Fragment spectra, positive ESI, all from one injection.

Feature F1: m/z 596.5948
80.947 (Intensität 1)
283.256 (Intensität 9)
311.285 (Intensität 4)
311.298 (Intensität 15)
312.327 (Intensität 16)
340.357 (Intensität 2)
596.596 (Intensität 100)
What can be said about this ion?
Ion formula probably C38H78NO3+. This scan alone may not settle the call. RT 2239 s.

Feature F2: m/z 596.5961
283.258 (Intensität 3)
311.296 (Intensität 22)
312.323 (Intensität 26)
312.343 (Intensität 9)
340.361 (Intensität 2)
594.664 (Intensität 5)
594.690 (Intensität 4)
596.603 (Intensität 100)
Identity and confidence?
The ion is C38H78NO3+. This scan alone may not settle the call. RT 2241 s.

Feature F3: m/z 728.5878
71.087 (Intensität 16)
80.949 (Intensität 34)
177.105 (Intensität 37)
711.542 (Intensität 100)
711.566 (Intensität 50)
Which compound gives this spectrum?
Ion formula probably C38H82NO11+. This scan alone may not settle the call. RT 2241 s.

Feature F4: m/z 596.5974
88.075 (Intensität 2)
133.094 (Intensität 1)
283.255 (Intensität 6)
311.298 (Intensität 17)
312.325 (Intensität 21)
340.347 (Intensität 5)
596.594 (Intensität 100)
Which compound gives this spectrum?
Ion formula probably C38H78NO3+. This scan alone may not settle the call. RT 2248 s.

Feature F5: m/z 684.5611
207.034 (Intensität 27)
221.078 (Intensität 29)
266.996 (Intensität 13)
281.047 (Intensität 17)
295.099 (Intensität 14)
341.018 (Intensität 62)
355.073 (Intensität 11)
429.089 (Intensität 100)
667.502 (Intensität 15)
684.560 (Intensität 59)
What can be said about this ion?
Reads as siloxane background ion. This scan alone may not settle the call. RT 2248 s.

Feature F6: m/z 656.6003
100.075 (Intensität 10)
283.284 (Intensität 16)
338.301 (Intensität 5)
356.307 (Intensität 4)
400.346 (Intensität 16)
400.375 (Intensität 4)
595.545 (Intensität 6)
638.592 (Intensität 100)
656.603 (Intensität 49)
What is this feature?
Ion C39H79N2O5+, likely [M+H]+ of C39H78N2O5; structure open. The selected precursor is its M+1 isotope peak. RT 2259 s.

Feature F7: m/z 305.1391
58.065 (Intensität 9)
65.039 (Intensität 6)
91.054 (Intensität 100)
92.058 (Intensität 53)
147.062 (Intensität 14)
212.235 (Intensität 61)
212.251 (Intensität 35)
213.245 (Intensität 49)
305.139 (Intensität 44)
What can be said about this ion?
Fragments with one fitting formula: 91.054 C7H7+, 65.039 C5H5+, 58.065 C3H8N+. Possible markers: 91.054 (benzyl or tropylium). Formula: undetermined. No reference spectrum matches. RT 2260 s.

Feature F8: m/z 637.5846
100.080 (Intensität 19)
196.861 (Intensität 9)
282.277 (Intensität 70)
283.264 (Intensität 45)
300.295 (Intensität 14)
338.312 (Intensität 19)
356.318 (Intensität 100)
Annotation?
[M+H-H2O]+ of C39H78N2O5; a weak lead is CCCCCCCCCCCCCCCC(=O)N(CCO)CC(O)CN(CCO)C(=O)CCCCCCCCCCCCCCC or something close to it. RT 2263 s.
Ranked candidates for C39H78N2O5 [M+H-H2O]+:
CCCCCCCCCCCCCCCC(=O)N(CCO)CC(O)CN(CCO)C(=O)CCCCCCCCCCCCCCC 63%
none of these 37%
Peak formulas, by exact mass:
m/z 356.318 C21H42NO3+
m/z 283.264 C18H35O2+
m/z 282.277 C18H36NO+

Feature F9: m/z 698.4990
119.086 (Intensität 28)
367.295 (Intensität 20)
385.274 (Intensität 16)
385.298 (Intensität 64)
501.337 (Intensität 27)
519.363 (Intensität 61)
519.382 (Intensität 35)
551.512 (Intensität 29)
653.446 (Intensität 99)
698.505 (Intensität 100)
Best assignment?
Losses from the precursor: C2H7N to 653.446. Fragments with one fitting formula: 119.086 C9H11+. Formula: undetermined. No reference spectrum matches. RT 2263 s.

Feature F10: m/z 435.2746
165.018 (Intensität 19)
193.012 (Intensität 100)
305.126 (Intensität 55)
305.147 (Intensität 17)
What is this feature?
Ion C25H39O6+, likely [M+H]+ of C25H38O6; structure open. This scan alone may not settle the call. RT 2264 s.
Ranked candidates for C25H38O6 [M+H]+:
2,5-bis(octoxycarbonyl)benzoic acid, CCCCCCCCOC(=O)c1ccc(C(=O)OCCCCCCCC)c(C(=O)O)c1 7%
2,5-bis(2-ethylhexoxycarbonyl)benzoic acid, CCCCC(CC)COC(=O)c1ccc(C(=O)OCC(CC)CCCC)c(C(=O)O)c1 7%
2,4-Di-(2-ethylhexyl) trimellitate, CCCCC(CC)COC(=O)c1ccc(C(=O)O)c(C(=O)OCC(CC)CCCC)c1 5%
none of these 81%
Peak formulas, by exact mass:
m/z 193.012 C9H5O5+
m/z 165.018 C8H5O4+

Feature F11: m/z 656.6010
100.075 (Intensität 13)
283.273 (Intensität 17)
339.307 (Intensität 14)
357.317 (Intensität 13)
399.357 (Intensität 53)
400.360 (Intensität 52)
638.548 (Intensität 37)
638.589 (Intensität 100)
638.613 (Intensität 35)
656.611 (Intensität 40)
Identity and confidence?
The ion is C39H79N2O5+. The selected precursor is its M+1 isotope peak. RT 2264 s.

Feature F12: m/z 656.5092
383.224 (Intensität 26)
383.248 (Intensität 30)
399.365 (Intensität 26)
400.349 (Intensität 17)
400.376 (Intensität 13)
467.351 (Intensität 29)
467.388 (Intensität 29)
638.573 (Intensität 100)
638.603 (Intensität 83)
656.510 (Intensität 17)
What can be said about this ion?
The ion is C37H70NO8+. This scan alone may not settle the call. Some main peaks are unassigned, so the spectrum may be mixed. RT 2276 s.

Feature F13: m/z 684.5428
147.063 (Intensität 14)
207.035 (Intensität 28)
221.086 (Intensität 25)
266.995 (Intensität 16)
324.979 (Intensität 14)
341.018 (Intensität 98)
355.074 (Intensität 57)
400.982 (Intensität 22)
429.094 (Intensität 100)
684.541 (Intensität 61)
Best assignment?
Reads as siloxane background ion. RT 2278 s.

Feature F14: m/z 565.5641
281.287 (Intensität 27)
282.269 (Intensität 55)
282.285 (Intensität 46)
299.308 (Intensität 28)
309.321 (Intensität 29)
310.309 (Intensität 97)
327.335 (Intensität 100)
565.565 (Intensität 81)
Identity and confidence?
[M+H]+ of C36H72N2O2; a weak lead is N-[2-(hexadecanoylamino)ethyl]octadecanamide, CCCCCCCCCCCCCCCCCC(=O)NCCNC(=O)CCCCCCCCCCCCCCC or something close to it. RT 2317 s.
Ranked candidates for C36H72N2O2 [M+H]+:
N-[2-(hexadecanoylamino)ethyl]octadecanamide, CCCCCCCCCCCCCCCCCC(=O)NCCNC(=O)CCCCCCCCCCCCCCC 70%
none of these 30%
Peak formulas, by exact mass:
m/z 565.565 C36H73N2O2+ (precursor)
m/z 327.335 C20H43N2O+
m/z 310.309 C20H40NO+
m/z 299.308 C18H39N2O+

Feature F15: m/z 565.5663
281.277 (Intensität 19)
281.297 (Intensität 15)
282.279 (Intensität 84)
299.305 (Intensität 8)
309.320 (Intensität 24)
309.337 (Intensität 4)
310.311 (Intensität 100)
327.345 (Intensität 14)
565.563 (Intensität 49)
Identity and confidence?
[M+H]+ of C36H72N2O2; probably N-[2-(hexadecanoylamino)ethyl]octadecanamide, CCCCCCCCCCCCCCCCCC(=O)NCCNC(=O)CCCCCCCCCCCCCCC or a near isomer. RT 2321 s.
Ranked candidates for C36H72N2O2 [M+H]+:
N-[2-(hexadecanoylamino)ethyl]octadecanamide, CCCCCCCCCCCCCCCCCC(=O)NCCNC(=O)CCCCCCCCCCCCCCC 72%
none of these 28%
Peak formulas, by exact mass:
m/z 565.563 C36H73N2O2+ (precursor)
m/z 310.311 C20H40NO+
m/z 299.305 C18H39N2O+
m/z 282.279 C18H36NO+
m/z 281.297 C18H37N2+

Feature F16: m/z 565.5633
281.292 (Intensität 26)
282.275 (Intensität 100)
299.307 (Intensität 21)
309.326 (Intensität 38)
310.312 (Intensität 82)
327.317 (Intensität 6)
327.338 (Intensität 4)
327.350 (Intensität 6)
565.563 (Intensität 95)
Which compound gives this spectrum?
The ion is C36H73N2O2+. Likely class: Fatty Acyls. RT 2329 s.
Peak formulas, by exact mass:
m/z 565.563 C36H73N2O2+ (precursor)
m/z 327.338 C20H43N2O+
m/z 310.312 C20H40NO+
m/z 309.326 C20H41N2+
m/z 299.307 C18H39N2O+

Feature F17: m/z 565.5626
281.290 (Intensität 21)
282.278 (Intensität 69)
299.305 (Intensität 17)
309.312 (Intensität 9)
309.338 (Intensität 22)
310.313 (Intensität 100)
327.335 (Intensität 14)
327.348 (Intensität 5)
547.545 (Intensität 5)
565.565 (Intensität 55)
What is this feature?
[M+H]+ of C36H72N2O2; probably N-[2-(hexadecanoylamino)ethyl]octadecanamide, CCCCCCCCCCCCCCCCCC(=O)NCCNC(=O)CCCCCCCCCCCCCCC or a near isomer. RT 2331 s.
Ranked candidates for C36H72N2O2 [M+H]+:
N-[2-(hexadecanoylamino)ethyl]octadecanamide, CCCCCCCCCCCCCCCCCC(=O)NCCNC(=O)CCCCCCCCCCCCCCC 71%
none of these 29%
Peak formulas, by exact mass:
m/z 565.565 C36H73N2O2+ (precursor)
m/z 310.313 C20H40NO+
m/z 299.305 C18H39N2O+
m/z 282.278 C18H36NO+

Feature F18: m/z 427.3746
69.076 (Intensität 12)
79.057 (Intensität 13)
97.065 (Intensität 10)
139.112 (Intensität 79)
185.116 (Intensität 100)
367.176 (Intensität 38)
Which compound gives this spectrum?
Ion formula probably C26H51O4+. This scan alone may not settle the call. RT 2332 s.

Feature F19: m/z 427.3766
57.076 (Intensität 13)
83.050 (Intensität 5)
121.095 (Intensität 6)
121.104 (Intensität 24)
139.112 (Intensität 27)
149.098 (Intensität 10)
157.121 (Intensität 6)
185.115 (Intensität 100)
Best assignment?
The ion is C26H51O4+. This scan alone may not settle the call. RT 2339 s.

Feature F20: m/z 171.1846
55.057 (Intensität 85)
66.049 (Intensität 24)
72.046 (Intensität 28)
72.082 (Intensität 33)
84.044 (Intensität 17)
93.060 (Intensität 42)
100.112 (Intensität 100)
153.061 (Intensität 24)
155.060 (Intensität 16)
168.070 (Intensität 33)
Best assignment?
The ion is C10H23N2+. This scan alone may not settle the call. Some main peaks are unassigned, so the spectrum may be mixed. RT 2379 s.

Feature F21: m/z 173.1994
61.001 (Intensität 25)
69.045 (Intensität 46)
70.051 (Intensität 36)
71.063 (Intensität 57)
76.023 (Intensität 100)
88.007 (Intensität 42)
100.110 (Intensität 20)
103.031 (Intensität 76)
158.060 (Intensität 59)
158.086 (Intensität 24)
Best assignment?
Ion formula probably C10H25N2+. This scan alone may not settle the call. Some main peaks are unassigned, so the spectrum may be mixed. RT 2390 s.

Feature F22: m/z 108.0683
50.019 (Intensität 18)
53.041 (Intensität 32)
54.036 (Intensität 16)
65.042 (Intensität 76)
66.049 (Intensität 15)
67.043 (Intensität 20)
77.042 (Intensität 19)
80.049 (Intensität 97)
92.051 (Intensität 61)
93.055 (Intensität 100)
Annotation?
Losses from the precursor: 3 H2O to 54.036. Fragments with one fitting formula: 80.049 C5H6N+. Formula: undetermined. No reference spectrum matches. RT 2394 s.

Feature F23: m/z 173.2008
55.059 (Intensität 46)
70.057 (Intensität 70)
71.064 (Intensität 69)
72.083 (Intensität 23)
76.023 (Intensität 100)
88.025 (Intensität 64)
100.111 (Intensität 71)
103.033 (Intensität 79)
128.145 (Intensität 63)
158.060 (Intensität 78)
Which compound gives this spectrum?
Ion C10H25N2+, likely [M+H]+ of C10H24N2; structure open. Some main peaks are unassigned, so the spectrum may be mixed. RT 2396 s.

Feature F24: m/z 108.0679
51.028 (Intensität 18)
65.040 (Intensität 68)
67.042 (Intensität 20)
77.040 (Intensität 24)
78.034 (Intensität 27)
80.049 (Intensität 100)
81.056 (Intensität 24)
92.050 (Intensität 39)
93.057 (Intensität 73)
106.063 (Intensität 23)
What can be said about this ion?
Fragments with one fitting formula: 92.050 C6H6N+, 80.049 C5H6N+, 78.034 C5H4N+, 77.040 C6H5+, 65.040 C5H5+. Formula: undetermined. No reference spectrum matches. RT 2397 s.

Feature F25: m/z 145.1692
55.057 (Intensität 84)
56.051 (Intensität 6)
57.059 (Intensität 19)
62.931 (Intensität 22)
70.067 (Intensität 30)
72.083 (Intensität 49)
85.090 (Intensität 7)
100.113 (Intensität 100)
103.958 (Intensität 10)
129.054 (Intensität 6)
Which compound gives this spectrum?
Ion C8H21N2+, likely [M+H]+ of C8H20N2; structure open. Some main peaks are unassigned, so the spectrum may be mixed. RT 2400 s.

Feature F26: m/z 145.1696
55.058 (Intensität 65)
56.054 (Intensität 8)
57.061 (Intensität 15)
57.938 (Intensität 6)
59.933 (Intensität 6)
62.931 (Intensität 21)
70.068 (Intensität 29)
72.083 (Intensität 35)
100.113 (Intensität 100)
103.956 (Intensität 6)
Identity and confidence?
Ion C8H21N2+, likely [M+H]+ of C8H20N2; structure open. Some main peaks are unassigned, so the spectrum may be mixed. RT 2401 s.

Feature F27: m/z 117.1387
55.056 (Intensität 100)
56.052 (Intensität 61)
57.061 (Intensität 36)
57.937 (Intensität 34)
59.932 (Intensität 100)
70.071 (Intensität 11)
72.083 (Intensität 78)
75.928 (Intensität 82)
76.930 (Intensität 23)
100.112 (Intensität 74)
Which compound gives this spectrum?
Ion C6H17N2+, likely [M+H]+ of C6H16N2; structure open. Some main peaks are unassigned, so the spectrum may be mixed. RT 2402 s.

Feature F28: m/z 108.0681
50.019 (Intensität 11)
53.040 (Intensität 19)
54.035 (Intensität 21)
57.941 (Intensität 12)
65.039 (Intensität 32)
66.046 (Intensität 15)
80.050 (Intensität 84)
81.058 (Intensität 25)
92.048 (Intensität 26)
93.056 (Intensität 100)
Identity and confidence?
Losses from the precursor: HCN to 81.058. Fragments with one fitting formula: 80.050 C5H6N+, 65.039 C5H5+, 54.035 C3H4N+, 53.040 C4H5+. Formula: undetermined. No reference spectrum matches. RT 2403 s.

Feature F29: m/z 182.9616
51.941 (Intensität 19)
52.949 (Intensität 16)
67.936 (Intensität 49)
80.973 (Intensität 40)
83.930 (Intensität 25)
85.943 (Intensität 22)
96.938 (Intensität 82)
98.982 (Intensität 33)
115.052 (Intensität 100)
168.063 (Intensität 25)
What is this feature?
Reads as inorganic or metal-containing ion. RT 2403 s.

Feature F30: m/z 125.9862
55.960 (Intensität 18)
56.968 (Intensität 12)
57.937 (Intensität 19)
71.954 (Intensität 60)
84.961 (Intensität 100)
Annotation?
Reads as inorganic or metal-containing ion. RT 2404 s.

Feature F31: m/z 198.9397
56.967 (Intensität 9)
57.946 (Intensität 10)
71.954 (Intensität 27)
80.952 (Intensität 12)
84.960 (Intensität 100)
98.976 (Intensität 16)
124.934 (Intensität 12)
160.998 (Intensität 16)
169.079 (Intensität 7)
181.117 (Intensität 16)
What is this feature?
Reads as inorganic or metal-containing ion. This scan alone may not settle the call. RT 2404 s.

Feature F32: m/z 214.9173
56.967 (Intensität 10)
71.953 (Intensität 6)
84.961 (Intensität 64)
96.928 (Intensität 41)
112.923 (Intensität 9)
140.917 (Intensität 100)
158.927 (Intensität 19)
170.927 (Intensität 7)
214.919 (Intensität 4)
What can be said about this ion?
Reads as inorganic or metal-containing ion. RT 2404 s.

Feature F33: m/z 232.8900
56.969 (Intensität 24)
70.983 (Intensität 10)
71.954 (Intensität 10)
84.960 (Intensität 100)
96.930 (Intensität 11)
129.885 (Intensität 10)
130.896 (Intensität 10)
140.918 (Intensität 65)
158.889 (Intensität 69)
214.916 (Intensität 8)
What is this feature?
Reads as inorganic or metal-containing ion. RT 2404 s.

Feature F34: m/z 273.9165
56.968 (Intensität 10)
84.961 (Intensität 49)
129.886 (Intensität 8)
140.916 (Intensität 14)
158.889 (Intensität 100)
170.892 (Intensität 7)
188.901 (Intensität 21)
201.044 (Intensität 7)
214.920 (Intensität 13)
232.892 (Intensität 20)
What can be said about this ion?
Reads as inorganic or metal-containing ion. RT 2404 s.

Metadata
Source given for the study: vinegar
Acquired on: Agilent 5977B,  TripleTOF5600
Material: commercial vinegar
Study: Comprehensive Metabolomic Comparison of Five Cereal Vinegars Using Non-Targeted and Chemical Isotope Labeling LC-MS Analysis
Tags: GC-MS, LC-MS
Accession: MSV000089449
